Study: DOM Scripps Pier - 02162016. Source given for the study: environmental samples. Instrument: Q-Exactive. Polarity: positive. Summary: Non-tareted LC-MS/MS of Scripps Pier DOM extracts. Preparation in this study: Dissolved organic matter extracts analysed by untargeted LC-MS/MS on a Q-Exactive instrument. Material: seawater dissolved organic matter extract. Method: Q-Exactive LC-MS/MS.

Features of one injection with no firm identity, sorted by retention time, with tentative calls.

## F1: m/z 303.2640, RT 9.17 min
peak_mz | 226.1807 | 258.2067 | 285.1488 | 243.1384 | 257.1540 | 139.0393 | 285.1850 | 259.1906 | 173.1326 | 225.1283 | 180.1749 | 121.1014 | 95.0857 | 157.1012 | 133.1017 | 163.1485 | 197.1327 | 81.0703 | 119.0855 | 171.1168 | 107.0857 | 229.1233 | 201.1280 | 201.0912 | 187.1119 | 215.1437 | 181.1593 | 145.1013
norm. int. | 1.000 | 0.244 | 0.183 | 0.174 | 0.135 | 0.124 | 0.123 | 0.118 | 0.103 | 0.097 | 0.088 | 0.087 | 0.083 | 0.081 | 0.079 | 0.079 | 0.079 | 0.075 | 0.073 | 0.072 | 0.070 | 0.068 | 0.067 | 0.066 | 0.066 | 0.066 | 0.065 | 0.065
label | C13H24NO2+ | C14H28NO3+ | - | - | - | - | - | - | - | - | - | C9H13+ | C7H11+ | C12H13+ | C10H13+ | C12H19+ | - | C6H9+ | C9H11+ | - | C8H11+ | - | - | - | - | - | - | C11H13+
What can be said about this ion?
Ion formula probably C16H35N2O3+.

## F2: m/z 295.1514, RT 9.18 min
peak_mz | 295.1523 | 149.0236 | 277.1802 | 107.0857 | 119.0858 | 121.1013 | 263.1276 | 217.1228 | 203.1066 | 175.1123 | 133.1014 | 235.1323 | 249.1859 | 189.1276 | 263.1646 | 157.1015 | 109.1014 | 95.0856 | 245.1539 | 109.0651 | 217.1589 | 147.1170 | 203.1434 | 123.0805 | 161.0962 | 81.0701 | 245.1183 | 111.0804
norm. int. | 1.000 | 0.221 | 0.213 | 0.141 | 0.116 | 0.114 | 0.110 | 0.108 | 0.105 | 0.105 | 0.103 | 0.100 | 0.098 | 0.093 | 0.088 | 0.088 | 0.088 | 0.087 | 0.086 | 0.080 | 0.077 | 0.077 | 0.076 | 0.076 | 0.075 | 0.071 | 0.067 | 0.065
label | precursor | - | - | C8H11+ | C9H11+ | C9H13+ | - | C14H17O2+ | C13H15O2+ | C12H15O+ | C10H13+ | C14H19O3+ | - | C13H17O+ | - | C12H13+ | C8H13+ | C7H11+ | - | C7H9O+ | - | C11H15+ | C14H19O+ | C8H11O+ | C11H13O+ | C6H9+ | - | C7H11O+
Annotation?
Likely formula C14H24O5 ([M+Na]+, ion C14H24NaO5+). Another ion of the same compound would help confirm this.

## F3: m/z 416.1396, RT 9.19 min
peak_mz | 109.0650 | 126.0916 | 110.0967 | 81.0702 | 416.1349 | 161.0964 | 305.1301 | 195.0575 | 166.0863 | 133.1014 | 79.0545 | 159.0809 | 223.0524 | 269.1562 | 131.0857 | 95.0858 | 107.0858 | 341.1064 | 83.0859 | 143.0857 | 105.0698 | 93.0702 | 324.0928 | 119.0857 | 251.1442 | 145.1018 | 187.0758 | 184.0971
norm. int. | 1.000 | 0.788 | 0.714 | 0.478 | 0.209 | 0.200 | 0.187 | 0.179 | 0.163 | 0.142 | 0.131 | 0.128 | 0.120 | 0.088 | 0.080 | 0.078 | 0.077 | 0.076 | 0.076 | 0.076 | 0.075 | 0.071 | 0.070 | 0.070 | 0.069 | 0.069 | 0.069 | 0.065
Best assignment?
By mass alone: 145.1018 C11H13+, 143.0857 C11H11+, 133.1014 C10H13+, 131.0857 C10H11+, 126.0916 C7H12NO+, 119.0857 C9H11+, 110.0967 C7H12N+, 109.0650 C7H9O+, 107.0858 C8H11+, 105.0698 C8H9+, 95.0858 C7H11+, 93.0702 C7H9+, 83.0859 C6H11+, 81.0702 C6H9+, 79.0545 C6H7+.

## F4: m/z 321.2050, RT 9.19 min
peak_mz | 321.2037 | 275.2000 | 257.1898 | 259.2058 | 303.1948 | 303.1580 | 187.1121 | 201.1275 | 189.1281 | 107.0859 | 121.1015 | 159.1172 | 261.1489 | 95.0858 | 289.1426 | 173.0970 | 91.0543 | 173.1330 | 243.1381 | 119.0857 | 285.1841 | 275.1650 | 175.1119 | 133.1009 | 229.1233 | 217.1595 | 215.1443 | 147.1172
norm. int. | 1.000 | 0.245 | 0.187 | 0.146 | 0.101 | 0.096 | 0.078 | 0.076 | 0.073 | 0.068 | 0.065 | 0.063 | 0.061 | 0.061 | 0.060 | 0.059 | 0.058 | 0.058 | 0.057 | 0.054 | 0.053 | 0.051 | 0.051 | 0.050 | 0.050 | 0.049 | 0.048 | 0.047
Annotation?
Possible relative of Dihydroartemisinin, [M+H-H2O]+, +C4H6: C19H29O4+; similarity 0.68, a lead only. Candidate ion formulas, none certain: C19H29O4+ (score 0.85, explains 86%). If right, neutral C19H28O4, [M+H]+. Assuming C19H29O4+: main product ions: 303.1948 C19H27O3+, 275.2000 C18H27O2+, 275.1650 C17H23O3+, 261.1489 C16H21O3+, 259.2058 C18H27O+, 257.1898 C18H25O+, 243.1381 C16H19O2+, 217.1595 C15H21O+, 215.1443 C15H19O+, 201.1275 C14H17O+, 189.1281 C13H17O+, 187.1121 C13H15O+, 175.1119 C12H15O+, 173.1330 C13H17+, 173.0970 C12H13O+, 159.1172 C12H15+, 147.1172 C11H15+, 133.1009 C10H13+, 121.1015 C9H13+, 119.0857 C9H11+, 107.0859 C8H11+, 95.0858 C7H11+, 91.0543 C7H7+. Mass differences fit H2O to 303.1948, 2 H2O to 285.1841, CH2O2 to 275.2000, CH2O2 + H2O to 257.1898.

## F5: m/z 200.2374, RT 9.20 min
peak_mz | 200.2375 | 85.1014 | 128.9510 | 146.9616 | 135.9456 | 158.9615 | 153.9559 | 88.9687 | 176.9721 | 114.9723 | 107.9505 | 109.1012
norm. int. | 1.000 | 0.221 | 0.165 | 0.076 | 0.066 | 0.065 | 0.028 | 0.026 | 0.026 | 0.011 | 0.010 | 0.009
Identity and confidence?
Ion formula C13H30N+; adduct and structure open.

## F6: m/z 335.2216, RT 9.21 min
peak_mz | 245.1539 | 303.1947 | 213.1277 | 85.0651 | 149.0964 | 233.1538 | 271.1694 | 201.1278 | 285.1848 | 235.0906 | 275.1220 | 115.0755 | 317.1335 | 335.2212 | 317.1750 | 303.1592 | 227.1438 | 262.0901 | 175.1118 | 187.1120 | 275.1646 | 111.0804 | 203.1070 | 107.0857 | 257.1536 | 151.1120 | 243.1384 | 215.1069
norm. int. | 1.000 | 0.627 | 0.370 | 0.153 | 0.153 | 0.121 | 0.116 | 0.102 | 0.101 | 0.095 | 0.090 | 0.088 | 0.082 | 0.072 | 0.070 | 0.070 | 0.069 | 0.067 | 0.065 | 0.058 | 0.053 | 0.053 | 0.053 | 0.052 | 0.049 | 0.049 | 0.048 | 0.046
label | C16H21O2+ | C19H27O3+ | - | C5H9O+ | C10H13O+ | C15H21O2+ | C18H23O2+ | C14H17O+ | C19H25O2+ | - | - | C6H11O2+ | - | precursor | - | - | - | - | C12H15O+ | C13H15O+ | C17H23O3+ | C7H11O+ | C13H15O2+ | C8H11+ | C17H21O2+ | C10H15O+ | - | -
What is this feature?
Likely formula C20H30O4 ([M+H]+, ion C20H31O4+).

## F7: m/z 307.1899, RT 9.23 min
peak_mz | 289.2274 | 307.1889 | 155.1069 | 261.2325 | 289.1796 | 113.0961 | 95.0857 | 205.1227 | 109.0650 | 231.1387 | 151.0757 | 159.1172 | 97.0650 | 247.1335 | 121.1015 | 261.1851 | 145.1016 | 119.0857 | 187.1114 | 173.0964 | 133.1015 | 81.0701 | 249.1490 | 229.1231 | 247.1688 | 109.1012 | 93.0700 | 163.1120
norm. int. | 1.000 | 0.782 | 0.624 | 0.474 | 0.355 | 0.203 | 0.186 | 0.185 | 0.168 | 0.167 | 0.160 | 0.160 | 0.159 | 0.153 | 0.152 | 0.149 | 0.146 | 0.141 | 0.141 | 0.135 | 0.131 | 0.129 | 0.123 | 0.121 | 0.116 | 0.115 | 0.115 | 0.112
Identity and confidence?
Mass differences fit H2O to 289.1796, CH2O2 to 261.1851, C2H4O2 to 247.1688. By mass alone: 163.1120 C11H15O+, 159.1172 C12H15+, 155.1069 C9H15O2+, 145.1016 C11H13+, 133.1015 C10H13+, 121.1015 C9H13+, 119.0857 C9H11+, 113.0961 C7H13O+, 109.1012 C8H13+, 109.0650 C7H9O+, 97.0650 C6H9O+, 95.0857 C7H11+, 93.0700 C7H9+, 81.0701 C6H9+.

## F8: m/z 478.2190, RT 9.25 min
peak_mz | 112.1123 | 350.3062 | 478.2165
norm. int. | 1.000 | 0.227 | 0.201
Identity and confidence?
Candidate ion formulas, none certain: C23H32N3O8+ (score 0.09, explains 74%). By mass alone: 112.1123 C7H14N+.

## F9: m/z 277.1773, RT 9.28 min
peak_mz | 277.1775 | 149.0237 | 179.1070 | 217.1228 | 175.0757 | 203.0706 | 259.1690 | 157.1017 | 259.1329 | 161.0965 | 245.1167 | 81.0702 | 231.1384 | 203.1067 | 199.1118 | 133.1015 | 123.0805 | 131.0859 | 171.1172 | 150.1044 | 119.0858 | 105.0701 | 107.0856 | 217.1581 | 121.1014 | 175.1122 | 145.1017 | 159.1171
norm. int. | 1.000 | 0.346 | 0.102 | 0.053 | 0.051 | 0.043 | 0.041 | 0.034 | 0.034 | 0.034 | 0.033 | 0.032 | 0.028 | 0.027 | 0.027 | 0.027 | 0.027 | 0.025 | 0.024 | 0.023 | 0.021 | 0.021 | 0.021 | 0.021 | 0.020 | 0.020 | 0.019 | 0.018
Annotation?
Ion formula probably C15H26NaO3+.

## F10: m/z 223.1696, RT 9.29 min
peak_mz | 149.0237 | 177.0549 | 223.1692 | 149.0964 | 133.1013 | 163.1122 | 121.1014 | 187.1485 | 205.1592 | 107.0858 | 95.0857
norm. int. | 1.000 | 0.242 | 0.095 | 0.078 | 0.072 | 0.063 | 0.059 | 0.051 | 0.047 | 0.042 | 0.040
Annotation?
Ion formula C14H23O2+; adduct and structure open. Some main peaks are unassigned, so the spectrum may be mixed.

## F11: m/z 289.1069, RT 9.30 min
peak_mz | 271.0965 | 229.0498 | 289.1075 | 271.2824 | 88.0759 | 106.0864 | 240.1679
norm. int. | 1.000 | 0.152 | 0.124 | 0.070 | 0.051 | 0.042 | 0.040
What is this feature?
Candidate ion formulas, none certain: C16H17O5+ (score 0.95, explains 54%). If right, neutral C16H16O5, [M+H]+. Assuming C16H17O5+: fragment formulas: 271.0965 C16H15O4+, 229.0498 C13H9O4+. Mass differences fit H2O to 271.0965.

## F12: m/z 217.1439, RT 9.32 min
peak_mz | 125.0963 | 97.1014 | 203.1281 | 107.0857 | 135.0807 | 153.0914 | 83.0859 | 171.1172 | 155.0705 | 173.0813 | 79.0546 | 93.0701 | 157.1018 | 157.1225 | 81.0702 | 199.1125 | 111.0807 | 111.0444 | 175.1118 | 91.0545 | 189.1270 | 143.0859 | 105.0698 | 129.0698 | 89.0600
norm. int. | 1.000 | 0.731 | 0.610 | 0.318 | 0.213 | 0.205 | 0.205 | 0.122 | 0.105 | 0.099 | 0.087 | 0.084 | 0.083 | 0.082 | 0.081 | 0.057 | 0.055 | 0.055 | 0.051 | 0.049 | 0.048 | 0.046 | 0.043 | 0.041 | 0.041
label | C8H13O+ | C7H13+ | C10H19O4+ | C8H11+ | C9H11O+ | C9H13O2+ | C6H11+ | - | C8H11O3+ | C8H13O4+ | C6H7+ | C7H9+ | - | C9H17O2+ | C6H9+ | - | C7H11O+ | C6H7O2+ | - | C7H7+ | - | - | C8H9+ | C10H9+ | C4H9O2+
Best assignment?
[M+H]+ of C11H20O4; best candidate, uncertain: Dimethyl azelate, COC(=O)CCCCCCCC(=O)OC. Likely class: Fatty Acyls.
Chance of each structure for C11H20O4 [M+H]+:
Dimethyl azelate, COC(=O)CCCCCCCC(=O)OC: 70%
10-Methoxy-10-oxodecanoic acid, COC(=O)CCCCCCCCC(=O)O: 4%
other: 26%

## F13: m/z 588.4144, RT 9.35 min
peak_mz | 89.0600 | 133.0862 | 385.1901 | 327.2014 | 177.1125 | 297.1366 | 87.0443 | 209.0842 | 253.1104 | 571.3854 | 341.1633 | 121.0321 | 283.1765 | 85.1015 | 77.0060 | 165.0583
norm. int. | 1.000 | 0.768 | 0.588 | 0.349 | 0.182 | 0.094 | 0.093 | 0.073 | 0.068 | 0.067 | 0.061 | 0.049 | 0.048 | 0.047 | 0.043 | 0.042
label | C4H9O2+ | C6H13O3+ | - | C14H31O8+ | C8H17O4+ | C12H25O6S+ | C4H7O2+ | C8H17O4S+ | C10H21O5S+ | - | - | C4H9O2S+ | C12H27O7+ | C6H13+ | C2H5OS+ | C6H13O3S+
Which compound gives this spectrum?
Ion formula probably C28H62NO9S+.

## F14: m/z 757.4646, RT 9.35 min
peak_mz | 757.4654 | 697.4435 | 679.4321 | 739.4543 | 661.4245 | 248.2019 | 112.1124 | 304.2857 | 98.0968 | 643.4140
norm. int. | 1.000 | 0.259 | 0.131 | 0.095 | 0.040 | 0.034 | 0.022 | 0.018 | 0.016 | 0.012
label | precursor | C40H61N2O8+ | C40H59N2O7+ | C42H63N2O9+ | C40H57N2O6+ | C16H26NO+ | C7H14N+ | C17H38NO3+ | C6H12N+ | C40H55N2O5+
What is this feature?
Likely formula C42H64N2O10 ([M+H]+, ion C42H65N2O10+).
Chance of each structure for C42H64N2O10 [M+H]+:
CNCCNCC1(O)C2OC(=O)C=C2C2C(CC3(O)C2(C)CCC2C3(O)CC3CC(C(C)C4CCCC4)CCC4C(O)CCC2(C=O)C34OC(C)=O)C1O (in silico): 5%
CNCCNCC1(O)C2OC(=O)C=C2C2C(CC3(OC(C)=O)C2(C)CCC2C3(O)CC3CC(C(C)C4CCCC4)CCC4C(O)CCC2(C=O)C34O)C1O (in silico): 3%
CNCCNCC1(O)C2OC(=O)C=C2C2C(CC3(O)C2(C)CCC2C3(O)CC3CC(C(C)C4CCCC4)CCC4C(OC(C)=O)CCC2(C=O)C34O)C1O (in silico): 3%
other: 89%

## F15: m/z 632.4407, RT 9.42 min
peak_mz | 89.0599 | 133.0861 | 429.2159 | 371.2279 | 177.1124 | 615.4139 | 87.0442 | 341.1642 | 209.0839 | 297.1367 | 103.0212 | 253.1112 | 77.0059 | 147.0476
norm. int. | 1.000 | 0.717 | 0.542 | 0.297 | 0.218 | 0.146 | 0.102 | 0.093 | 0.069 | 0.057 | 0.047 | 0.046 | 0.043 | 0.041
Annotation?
Mass differences fit NH3 to 615.4139. By mass alone: 133.0861 C6H13O3+, 89.0599 C4H9O2+, 87.0442 C4H7O2+. Often a marker: 133.0861 (polyethylene glycol unit), 89.0599 (polyethylene glycol unit); isomers are possible.

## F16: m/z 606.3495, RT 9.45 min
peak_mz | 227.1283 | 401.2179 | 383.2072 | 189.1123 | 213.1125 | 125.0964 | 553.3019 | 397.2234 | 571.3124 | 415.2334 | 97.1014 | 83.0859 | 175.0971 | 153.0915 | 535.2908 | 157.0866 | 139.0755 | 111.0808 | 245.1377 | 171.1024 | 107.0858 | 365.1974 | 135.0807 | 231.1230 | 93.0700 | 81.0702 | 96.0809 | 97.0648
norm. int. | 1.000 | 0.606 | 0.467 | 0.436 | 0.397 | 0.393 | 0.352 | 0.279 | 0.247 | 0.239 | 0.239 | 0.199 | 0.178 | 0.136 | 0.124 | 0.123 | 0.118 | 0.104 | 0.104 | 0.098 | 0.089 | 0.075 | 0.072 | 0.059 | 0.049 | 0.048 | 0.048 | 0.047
label | C12H19O4+ | C20H33O8+ | C20H31O7+ | C9H17O4+ | C11H17O4+ | C8H13O+ | C29H45O10+ | C21H33O7+ | C29H47O11+ | C21H35O8+ | C7H13+ | C6H11+ | C8H15O4+ | C9H13O2+ | C29H43O9+ | C8H13O3+ | C8H11O2+ | C7H11O+ | C12H21O5+ | C9H15O3+ | C8H11+ | - | C9H11O+ | C11H19O5+ | C7H9+ | C6H9+ | - | C6H9O+
What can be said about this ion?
Ion formula probably C29H52NO12+.

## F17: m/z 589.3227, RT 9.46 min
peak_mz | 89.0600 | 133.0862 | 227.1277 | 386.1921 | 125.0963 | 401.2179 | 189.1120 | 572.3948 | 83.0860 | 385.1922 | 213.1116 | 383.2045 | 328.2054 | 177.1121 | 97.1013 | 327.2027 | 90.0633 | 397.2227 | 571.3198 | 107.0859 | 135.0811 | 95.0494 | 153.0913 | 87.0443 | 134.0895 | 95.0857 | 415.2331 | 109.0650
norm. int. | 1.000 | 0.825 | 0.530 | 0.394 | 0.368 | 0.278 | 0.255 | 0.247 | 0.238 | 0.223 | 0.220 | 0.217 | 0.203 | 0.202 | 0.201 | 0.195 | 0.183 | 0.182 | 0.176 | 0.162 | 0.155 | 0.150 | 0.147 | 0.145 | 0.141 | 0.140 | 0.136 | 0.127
label | C4H9O2+ | C6H13O3+ | C12H19O4+ | - | C8H13O+ | C20H33O8+ | C9H17O4+ | - | C6H11+ | - | C11H17O4+ | - | - | C8H17O4+ | C7H13+ | C14H31O8+ | - | C21H33O7+ | - | C8H11+ | C9H11O+ | C6H7O+ | C9H13O2+ | C4H7O2+ | - | C7H11+ | C21H35O8+ | C7H9O+
Which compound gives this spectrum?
Ion formula probably C29H49O12+.

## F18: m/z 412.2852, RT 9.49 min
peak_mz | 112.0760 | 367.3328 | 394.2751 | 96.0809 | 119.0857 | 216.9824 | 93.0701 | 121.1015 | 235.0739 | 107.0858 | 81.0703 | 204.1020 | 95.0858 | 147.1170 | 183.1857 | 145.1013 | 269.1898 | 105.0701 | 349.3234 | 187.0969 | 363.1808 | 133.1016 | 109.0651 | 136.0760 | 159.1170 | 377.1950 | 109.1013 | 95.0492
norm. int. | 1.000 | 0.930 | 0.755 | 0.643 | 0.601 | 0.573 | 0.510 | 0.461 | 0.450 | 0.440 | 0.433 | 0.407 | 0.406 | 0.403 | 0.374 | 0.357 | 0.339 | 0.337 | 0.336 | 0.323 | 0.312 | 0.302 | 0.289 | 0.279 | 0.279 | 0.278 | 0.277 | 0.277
label | C6H10NO+ | - | C26H36NO2+ | C6H10N+ | C9H11+ | - | C7H9+ | C9H13+ | - | C8H11+ | C6H9+ | C12H14NO2+ | C7H11+ | C11H15+ | - | C11H13+ | C19H25O+ | C8H9+ | - | - | - | C10H13+ | C7H9O+ | C8H10NO+ | C12H15+ | - | C8H13+ | C6H7O+
What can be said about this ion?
Ion formula probably C26H38NO3+.

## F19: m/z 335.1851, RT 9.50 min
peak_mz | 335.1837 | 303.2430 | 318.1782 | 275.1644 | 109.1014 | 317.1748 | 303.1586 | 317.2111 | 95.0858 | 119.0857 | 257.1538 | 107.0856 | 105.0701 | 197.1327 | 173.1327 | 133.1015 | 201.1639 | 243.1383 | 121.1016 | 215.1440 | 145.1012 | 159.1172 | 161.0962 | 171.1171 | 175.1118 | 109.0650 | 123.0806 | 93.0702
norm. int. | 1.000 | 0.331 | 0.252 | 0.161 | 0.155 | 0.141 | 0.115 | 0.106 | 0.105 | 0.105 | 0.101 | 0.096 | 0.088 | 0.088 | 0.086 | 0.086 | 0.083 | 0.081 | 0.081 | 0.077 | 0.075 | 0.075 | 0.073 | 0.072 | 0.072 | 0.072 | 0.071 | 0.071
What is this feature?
Mass differences fit H2O to 317.1748, CH4O to 303.1586, C2H4O2 to 275.1644, C6H10O5 to 173.1327. By mass alone: 173.1327 C13H17+, 171.1171 C13H15+, 159.1172 C12H15+, 145.1012 C11H13+, 133.1015 C10H13+, 123.0806 C8H11O+, 121.1016 C9H13+, 119.0857 C9H11+, 109.1014 C8H13+, 109.0650 C7H9O+, 107.0856 C8H11+, 105.0701 C8H9+, 95.0858 C7H11+, 93.0702 C7H9+.
